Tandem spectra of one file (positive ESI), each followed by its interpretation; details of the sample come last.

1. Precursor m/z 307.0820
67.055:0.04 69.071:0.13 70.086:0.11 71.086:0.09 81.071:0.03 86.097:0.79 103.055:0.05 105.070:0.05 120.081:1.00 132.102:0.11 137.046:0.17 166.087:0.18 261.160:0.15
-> Fragments with one fitting formula: 120.081 C8H10N+, 86.097 C5H12N+, 71.086 C5H11+, 69.071 C5H9+. Retention 3.7 min.

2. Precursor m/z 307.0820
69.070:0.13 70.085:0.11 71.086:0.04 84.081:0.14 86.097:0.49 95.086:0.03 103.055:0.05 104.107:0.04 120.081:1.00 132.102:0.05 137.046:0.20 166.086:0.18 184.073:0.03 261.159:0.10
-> Best ion formula, uncertain: C16H11N4O3+. The call may need more than this one scan. Retention 3.8 min.

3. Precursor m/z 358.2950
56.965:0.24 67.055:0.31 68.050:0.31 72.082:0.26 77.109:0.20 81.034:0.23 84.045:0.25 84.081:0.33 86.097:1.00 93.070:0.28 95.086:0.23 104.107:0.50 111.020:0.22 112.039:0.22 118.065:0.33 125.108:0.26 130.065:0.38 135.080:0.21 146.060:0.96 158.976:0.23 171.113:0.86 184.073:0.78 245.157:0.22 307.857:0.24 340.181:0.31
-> Fragments with one fitting formula: 130.065 C9H8N+, 125.108 C7H13N2+, 118.065 C8H8N+, 104.107 C5H14NO+, 95.086 C7H11+, 93.070 C7H9+, 86.097 C5H12N+, 84.081 C5H10N+, 84.045 C4H6NO+, 72.082 C4H10N+, 68.050 C4H6N+, 67.055 C5H7+. Retention 3.7 min.

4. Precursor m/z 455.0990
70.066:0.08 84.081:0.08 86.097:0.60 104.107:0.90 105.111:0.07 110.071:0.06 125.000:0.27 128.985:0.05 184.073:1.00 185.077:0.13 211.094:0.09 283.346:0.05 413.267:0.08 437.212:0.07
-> Fragments with one fitting formula: 104.107 C5H14NO+, 86.097 C5H12N+, 84.081 C5H10N+, 70.066 C4H8N+. Retention 3.8 min.

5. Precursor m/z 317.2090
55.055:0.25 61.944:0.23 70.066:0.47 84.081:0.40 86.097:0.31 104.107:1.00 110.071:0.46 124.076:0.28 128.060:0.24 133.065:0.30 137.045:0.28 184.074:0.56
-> Fragments with one fitting formula: 104.107 C5H14NO+, 86.097 C5H12N+, 84.081 C5H10N+, 70.066 C4H8N+, 55.055 C4H7+. Retention 3.7 min.

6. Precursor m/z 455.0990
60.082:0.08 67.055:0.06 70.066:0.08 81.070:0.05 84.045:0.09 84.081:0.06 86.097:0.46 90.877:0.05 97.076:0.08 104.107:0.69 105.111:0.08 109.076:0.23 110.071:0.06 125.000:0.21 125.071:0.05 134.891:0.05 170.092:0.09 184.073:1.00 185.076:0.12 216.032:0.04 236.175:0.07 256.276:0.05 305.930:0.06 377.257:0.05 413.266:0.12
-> Fragments with one fitting formula: 109.076 C6H9N2+, 104.107 C5H14NO+, 97.076 C5H9N2+, 86.097 C5H12N+, 84.081 C5H10N+, 84.045 C4H6NO+, 70.066 C4H8N+, 67.055 C5H7+, 60.082 C3H10N+. Retention 3.8 min.

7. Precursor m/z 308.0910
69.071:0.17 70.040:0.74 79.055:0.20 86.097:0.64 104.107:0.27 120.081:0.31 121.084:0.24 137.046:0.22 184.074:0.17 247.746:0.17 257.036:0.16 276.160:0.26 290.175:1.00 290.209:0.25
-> Fragments with one fitting formula: 120.081 C8H10N+, 104.107 C5H14NO+, 86.097 C5H12N+, 79.055 C6H7+, 69.071 C5H9+. Retention 3.8 min.

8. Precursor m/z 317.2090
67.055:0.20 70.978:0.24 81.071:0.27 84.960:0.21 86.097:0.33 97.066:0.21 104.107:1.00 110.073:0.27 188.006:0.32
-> Fragments with one fitting formula: 104.107 C5H14NO+, 86.097 C5H12N+, 81.071 C6H9+, 67.055 C5H7+. Retention 3.8 min.

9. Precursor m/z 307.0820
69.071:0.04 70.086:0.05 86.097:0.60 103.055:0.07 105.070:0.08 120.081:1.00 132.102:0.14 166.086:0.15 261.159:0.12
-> Fragments with one fitting formula: 120.081 C8H10N+, 105.070 C8H9+, 103.055 C8H7+, 86.097 C5H12N+. Retention 3.8 min.

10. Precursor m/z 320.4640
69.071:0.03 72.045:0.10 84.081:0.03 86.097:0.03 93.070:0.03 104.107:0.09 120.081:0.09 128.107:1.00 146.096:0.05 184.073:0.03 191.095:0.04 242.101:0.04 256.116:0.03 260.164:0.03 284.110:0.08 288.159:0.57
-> Fragments with one fitting formula: 120.081 C8H10N+, 104.107 C5H14NO+, 72.045 C3H6NO+. Retention 3.8 min.

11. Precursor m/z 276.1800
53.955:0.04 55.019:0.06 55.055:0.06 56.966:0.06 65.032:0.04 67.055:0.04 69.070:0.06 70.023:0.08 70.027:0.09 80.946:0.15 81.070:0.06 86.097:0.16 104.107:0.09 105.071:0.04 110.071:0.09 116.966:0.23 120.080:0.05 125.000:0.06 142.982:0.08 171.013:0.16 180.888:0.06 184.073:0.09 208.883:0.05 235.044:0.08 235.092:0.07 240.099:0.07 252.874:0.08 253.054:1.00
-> Fragments with one fitting formula: 104.107 C5H14NO+, 86.097 C5H12N+, 81.070 C6H9+, 69.070 C5H9+, 55.055 C4H7+, 55.019 C3H3O+. Retention 3.8 min.

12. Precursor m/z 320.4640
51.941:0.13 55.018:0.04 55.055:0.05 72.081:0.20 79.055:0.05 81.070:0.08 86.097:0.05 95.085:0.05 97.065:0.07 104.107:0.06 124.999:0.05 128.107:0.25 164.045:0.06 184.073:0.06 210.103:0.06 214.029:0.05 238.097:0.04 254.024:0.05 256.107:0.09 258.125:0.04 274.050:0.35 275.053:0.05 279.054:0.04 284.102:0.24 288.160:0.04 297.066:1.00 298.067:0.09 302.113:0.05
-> Fragments with one fitting formula: 104.107 C5H14NO+, 86.097 C5H12N+, 81.070 C6H9+, 72.081 C4H10N+. Retention 3.8 min.

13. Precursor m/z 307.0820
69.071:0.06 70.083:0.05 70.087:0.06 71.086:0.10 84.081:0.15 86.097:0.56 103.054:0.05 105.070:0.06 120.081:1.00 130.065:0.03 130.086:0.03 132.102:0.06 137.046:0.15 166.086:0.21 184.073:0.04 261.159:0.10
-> Fragments with one fitting formula: 105.070 C8H9+, 86.097 C5H12N+, 84.081 C5H10N+, 71.086 C5H11+, 69.071 C5H9+. Retention 3.8 min.

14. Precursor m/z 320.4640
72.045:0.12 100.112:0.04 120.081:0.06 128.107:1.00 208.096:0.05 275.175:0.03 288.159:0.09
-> Fragments with one fitting formula: 120.081 C8H10N+, 72.045 C3H6NO+. Retention 3.8 min.

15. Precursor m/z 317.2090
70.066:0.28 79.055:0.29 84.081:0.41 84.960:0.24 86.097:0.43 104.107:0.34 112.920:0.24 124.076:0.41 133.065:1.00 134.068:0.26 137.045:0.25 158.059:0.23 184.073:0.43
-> Fragments with one fitting formula: 104.107 C5H14NO+, 86.097 C5H12N+, 84.081 C5H10N+, 79.055 C6H7+, 70.066 C4H8N+. Retention 3.8 min.

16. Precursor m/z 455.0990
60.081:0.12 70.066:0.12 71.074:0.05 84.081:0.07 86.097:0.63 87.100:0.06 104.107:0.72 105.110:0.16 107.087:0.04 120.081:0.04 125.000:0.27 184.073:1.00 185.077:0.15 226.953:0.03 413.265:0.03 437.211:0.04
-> Fragments with one fitting formula: 104.107 C5H14NO+, 86.097 C5H12N+, 84.081 C5H10N+, 70.066 C4H8N+, 60.081 C3H10N+. Retention 3.8 min.

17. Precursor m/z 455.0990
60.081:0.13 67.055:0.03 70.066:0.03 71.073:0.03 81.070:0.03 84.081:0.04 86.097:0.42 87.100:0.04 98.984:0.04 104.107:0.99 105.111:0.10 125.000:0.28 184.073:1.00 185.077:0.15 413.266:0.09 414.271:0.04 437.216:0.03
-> Fragments with one fitting formula: 104.107 C5H14NO+, 86.097 C5H12N+, 60.081 C3H10N+. Retention 3.8 min.

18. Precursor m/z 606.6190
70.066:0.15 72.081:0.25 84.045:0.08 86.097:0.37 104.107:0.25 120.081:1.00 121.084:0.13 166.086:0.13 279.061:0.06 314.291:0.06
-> Formula candidates: C40H80NO2+ 0.85. If C40H80NO2+: main product ions: 120.081 C8H10N+, 104.107 C5H14NO+, 86.097 C5H12N+, 84.045 C4H6NO+, 72.081 C4H10N+, 70.066 C4H8N+. Retention 3.8 min.

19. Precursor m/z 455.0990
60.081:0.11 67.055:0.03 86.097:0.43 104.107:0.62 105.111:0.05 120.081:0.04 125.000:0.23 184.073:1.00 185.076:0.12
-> Fragments with one fitting formula: 104.107 C5H14NO+, 86.097 C5H12N+, 60.081 C3H10N+. Retention 3.7 min.

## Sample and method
Source: Papio
Acquired on: Q Exactive
Preparation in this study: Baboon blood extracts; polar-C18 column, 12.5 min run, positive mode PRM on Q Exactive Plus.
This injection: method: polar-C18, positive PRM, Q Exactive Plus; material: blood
Project: Massive UTEP BB Pos PRM 04192019
